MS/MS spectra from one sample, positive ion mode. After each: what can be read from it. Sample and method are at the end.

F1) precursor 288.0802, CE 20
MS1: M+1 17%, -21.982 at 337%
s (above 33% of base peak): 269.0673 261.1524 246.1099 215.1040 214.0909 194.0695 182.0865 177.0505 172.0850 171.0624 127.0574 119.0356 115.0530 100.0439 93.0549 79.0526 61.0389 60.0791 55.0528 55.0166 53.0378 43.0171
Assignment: Likely formula C13H15NO5 ([M+Na]+, ion C13H15NNaO5+). Another ion of the same compound would help confirm this. tR 7.7 min.
Peak formulas, by exact mass: 177.0505: C8H10NaO3+; 93.0549: C3H9O3+; 60.0791: C3H10N+; 55.0528: C4H7+; 43.0171: C2H3O+

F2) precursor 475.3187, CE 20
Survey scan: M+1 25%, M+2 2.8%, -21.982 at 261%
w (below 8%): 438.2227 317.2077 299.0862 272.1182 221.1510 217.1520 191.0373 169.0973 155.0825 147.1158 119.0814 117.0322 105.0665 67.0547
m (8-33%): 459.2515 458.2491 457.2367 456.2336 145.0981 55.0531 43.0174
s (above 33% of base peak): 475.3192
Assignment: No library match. No formula scored well. Low-mass fragments fit 67.0547 C5H7+, 55.0531 C4H7+, 43.0174 C2H3O+. tR 7.6 min.

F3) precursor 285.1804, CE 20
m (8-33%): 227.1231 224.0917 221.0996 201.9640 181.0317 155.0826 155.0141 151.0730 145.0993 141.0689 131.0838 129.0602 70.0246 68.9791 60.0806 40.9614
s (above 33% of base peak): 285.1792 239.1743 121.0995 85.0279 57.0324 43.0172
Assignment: Tentative composition C19H25O2+. This scan alone may not settle the call. tR 7.7 min.

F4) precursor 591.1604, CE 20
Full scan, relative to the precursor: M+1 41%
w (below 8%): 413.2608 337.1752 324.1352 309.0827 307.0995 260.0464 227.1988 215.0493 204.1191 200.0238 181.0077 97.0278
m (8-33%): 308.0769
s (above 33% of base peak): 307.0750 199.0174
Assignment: Tentative composition C26H32NaO14+. tR 7.6 min.
Peak formulas, by exact mass: 181.0077: C6H6NaO5+

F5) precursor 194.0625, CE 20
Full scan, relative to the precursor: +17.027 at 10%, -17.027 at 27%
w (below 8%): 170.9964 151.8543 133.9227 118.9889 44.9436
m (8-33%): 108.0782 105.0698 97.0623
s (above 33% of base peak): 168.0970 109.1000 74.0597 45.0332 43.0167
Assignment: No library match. Candidate ion formulas, none certain: C10H12NOS+ 0.70. The first would be C10H11NOS as [M+H]+. If C10H12NOS+: fragments: 105.0698 C8H9+, 74.0597 C3H8NO+, 45.0332 C2H5O+, 43.0167 C2H3O+. tR 7.6 min.

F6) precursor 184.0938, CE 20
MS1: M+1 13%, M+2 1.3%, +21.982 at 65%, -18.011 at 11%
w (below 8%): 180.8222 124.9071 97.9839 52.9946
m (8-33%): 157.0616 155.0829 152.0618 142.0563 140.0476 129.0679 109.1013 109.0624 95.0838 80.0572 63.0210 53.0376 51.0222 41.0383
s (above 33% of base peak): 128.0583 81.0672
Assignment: Tentative composition C9H14NO3+. This scan alone may not settle the call. Some main peaks are unassigned, so the spectrum may be mixed. tR 7.7 min.

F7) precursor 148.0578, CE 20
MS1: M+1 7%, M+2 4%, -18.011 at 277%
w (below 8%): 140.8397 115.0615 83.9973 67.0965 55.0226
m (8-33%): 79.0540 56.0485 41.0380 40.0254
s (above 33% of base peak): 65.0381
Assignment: Tentative composition C5H10NO4+. This scan alone may not settle the call. tR 7.6 min.

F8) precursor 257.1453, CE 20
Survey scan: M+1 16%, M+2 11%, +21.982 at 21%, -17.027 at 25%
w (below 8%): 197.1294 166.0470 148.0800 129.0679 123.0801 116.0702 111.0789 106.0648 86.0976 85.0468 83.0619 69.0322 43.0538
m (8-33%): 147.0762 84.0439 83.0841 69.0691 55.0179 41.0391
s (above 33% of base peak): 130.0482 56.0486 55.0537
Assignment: Likely formula C12H20N2O4 ([M+H]+, ion C12H21N2O4+). tR 7.7 min.
Candidates for C12H20N2O4 [M+H]+, with the chance of each: N(2)-[(2E)-3-methylhex-2-enoyl]-glutamine, CCCC(C)=CC(=O)NC(CCC(N)=O)C(=O)O, p=13%; 5-amino-2-(hept-2-enoylamino)-5-oxopentanoic acid, CCCCC=CC(=O)NC(CCC(N)=O)C(=O)O (in silico), p=8%; none of these, p=79%
Peak formulas, by exact mass: 197.1294: C10H17N2O2+ loss of C2H4O2; 147.0762: C5H11N2O3+; 130.0482: C5H8NO3+; 129.0679: C10H9+; 123.0801: C8H11O+; 116.0702: C5H10NO2+; 111.0789: C7H11O+; 106.0648: C7H8N+; 86.0976: C5H12N+; 84.0439: C4H6NO+; 83.0841: C6H11+; 83.0619: C4H7N2+; 69.0691: C5H9+; 69.0322: C4H5O+; 56.0486: C3H6N+; 55.0537: C4H7+; 55.0179: C3H3O+; 43.0538: C3H7+; 41.0391: C3H5+

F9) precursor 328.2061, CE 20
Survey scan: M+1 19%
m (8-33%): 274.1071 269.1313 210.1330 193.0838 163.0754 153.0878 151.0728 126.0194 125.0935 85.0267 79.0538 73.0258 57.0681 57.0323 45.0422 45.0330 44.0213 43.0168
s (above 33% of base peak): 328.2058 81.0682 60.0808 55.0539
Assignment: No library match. No formula scored well. Precursor loses C3H9N to 269.1313. Low-mass fragments fit 60.0808 C3H10N+, 57.0681 C4H9+, 57.0323 C3H5O+, 55.0539 C4H7+, 45.0330 C2H5O+, 43.0168 C2H3O+. tR 7.7 min.

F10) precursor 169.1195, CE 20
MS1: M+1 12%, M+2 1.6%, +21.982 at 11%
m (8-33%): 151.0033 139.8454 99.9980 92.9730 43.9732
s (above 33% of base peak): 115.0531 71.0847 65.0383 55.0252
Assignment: Composition C10H17O2+; not identified further. This scan alone may not settle the call. Some main peaks are unassigned, so the spectrum may be mixed. tR 7.7 min.

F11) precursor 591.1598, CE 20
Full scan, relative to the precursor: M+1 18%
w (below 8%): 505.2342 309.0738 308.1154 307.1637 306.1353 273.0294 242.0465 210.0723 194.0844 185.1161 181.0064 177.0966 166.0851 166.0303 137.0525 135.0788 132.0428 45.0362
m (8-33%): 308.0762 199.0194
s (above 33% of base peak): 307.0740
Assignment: Tentative composition C26H32NaO14+. tR 7.7 min.
Peak formulas, by exact mass: 199.0194: C6H8NaO6+

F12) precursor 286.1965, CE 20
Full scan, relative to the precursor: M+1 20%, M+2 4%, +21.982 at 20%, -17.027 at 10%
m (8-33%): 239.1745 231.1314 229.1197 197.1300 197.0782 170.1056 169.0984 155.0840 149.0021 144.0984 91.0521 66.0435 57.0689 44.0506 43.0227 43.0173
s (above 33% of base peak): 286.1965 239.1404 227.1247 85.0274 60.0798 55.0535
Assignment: Composition C15H28NO4+; not identified further. This scan alone may not settle the call. tR 7.7 min.

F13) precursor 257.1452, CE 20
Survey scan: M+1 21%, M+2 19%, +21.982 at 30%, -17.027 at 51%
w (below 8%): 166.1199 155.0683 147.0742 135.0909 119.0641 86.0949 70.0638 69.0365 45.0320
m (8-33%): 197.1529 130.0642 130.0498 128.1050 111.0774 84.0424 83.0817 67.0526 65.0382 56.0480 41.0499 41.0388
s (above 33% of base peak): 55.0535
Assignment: Tentative composition C12H21N2O4+. This scan alone may not settle the call. tR 7.7 min.
Peak formulas, by exact mass: 166.1199: C10H16NO+ loss of C2H5NO3; 155.0683: C8H11O3+; 147.0742: C5H11N2O3+; 135.0909: C8H11N2+; 130.0642: C9H8N+; 130.0498: C5H8NO3+; 128.1050: C7H14NO+; 86.0949: C5H12N+; 84.0424: C4H6NO+; 70.0638: C4H8N+; 67.0526: C5H7+; 65.0382: C5H5+; 56.0480: C3H6N+; 55.0535: C4H7+; 45.0320: C2H5O+; 41.0388: C3H5+

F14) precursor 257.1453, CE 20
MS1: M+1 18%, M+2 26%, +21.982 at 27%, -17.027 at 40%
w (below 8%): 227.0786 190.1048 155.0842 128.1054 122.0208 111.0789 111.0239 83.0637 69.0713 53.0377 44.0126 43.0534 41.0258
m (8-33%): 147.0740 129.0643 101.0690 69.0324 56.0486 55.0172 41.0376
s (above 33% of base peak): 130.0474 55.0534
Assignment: Likely formula C12H20N2O4 ([M+H]+, ion C12H21N2O4+). tR 7.7 min.
Candidates for C12H20N2O4 [M+H]+, with the chance of each: N(2)-[(2E)-3-methylhex-2-enoyl]-glutamine, CCCC(C)=CC(=O)NC(CCC(N)=O)C(=O)O, p=13%; 5-amino-2-(hept-2-enoylamino)-5-oxopentanoic acid, CCCCC=CC(=O)NC(CCC(N)=O)C(=O)O (in silico), p=8%; none of these, p=79%
Peak formulas, by exact mass: 190.1048: C8H16NO4+ loss of C4H5N; 147.0740: C5H11N2O3+; 130.0474: C5H8NO3+; 129.0643: C5H9N2O2+; 128.1054: C7H14NO+; 111.0789: C7H11O+; 101.0690: C4H9N2O+; 69.0713: C5H9+; 69.0324: C4H5O+; 56.0486: C3H6N+; 55.0534: C4H7+; 55.0172: C3H3O+; 53.0377: C4H5+; 44.0126: CH2NO+; 43.0534: C3H7+; 41.0376: C3H5+

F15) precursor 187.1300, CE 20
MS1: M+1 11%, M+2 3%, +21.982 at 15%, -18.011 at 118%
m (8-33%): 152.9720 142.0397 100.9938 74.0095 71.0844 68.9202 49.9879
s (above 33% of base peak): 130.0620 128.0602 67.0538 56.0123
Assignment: Composition C10H19O3+; not identified further. This scan alone may not settle the call. tR 7.7 min.
Peak formulas, by exact mass: 71.0844: C5H11+; 67.0538: C5H7+

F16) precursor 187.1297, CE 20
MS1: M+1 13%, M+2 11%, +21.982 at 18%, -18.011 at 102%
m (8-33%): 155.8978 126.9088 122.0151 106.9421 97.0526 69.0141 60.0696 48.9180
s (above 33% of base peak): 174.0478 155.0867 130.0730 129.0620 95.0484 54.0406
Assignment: Composition C10H19O3+; not identified further. This scan alone may not settle the call. Some main peaks are unassigned, so the spectrum may be mixed. tR 7.7 min.

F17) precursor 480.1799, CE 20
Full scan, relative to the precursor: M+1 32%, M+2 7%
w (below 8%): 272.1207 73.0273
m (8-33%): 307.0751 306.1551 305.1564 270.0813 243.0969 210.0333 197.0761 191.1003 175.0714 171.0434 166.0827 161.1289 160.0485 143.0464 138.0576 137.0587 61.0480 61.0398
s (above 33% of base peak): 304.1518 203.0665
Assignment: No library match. Candidate ion formulas, none certain: C18H30N3O12+ 0.22. Precursor loses C6H8O6 to 304.1518. Low-mass fragments fit 73.0273 C3H5O2+. tR 7.6 min.

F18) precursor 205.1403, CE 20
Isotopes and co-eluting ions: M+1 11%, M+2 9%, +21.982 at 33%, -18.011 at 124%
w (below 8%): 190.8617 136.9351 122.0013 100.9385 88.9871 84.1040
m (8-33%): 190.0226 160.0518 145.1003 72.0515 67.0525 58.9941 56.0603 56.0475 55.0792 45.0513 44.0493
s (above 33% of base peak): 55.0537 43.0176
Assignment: Tentative composition C10H21O4+. This scan alone may not settle the call. tR 7.7 min.
Peak formulas, by exact mass: 67.0525: C5H7+; 55.0537: C4H7+; 43.0176: C2H3O+

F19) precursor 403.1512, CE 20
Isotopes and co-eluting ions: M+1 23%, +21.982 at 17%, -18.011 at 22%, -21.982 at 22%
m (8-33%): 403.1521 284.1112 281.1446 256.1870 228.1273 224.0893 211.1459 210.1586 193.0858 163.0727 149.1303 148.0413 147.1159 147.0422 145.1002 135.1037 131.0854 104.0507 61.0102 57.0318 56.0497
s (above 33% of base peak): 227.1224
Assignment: Tentative composition C16H28NaO10+. This scan alone may not settle the call. tR 7.7 min.
Peak formulas, by exact mass: 403.1521: C16H28NaO10+ (precursor); 227.1224: C10H20NaO4+; 193.0858: C11H13O3+; 147.1159: C11H15+; 145.1002: C11H13+; 131.0854: C10H11+; 57.0318: C3H5O+

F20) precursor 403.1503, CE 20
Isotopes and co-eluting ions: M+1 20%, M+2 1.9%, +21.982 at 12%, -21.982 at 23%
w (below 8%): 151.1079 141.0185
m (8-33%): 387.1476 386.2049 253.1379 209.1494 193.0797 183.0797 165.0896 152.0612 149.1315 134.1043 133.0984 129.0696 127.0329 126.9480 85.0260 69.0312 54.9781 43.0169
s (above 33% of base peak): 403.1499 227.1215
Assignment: Tentative composition C16H28NaO10+. This scan alone may not settle the call. tR 7.7 min.
Peak formulas, by exact mass: 253.1379: C12H22NaO4+; 227.1215: C10H20NaO4+; 209.1494: C11H22NaO2+; 183.0797: C13H11O+; 151.1079: C8H16NaO+; 149.1315: C11H17+; 141.0185: C6H5O4+; 129.0696: C10H9+; 85.0260: C2H6NaO2+; 69.0312: C2H6NaO+; 54.9781: NaO2+; 43.0169: C2H3O+

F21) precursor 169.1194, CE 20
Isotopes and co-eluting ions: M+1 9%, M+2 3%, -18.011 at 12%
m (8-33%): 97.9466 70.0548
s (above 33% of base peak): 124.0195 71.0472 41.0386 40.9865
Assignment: Composition C10H17O2+; not identified further. This scan alone may not settle the call. tR 7.7 min.

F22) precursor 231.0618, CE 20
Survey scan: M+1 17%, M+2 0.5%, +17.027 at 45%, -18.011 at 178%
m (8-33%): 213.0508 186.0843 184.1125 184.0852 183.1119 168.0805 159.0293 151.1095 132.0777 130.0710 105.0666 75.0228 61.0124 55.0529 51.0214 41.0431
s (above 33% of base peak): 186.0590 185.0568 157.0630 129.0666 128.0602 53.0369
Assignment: Composition C13H11O4+; not identified further. This scan alone may not settle the call. tR 7.7 min.

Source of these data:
Organism: Homo sapiens
Mass spectrometer: Bruker TIMS tof MS
Study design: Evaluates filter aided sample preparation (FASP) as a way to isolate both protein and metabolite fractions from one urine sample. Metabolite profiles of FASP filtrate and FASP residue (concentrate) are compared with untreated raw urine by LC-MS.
Extract: untreated raw urine
Material: urine
This injection: factor: Metabolite peak Area; sample source: Urine
Project: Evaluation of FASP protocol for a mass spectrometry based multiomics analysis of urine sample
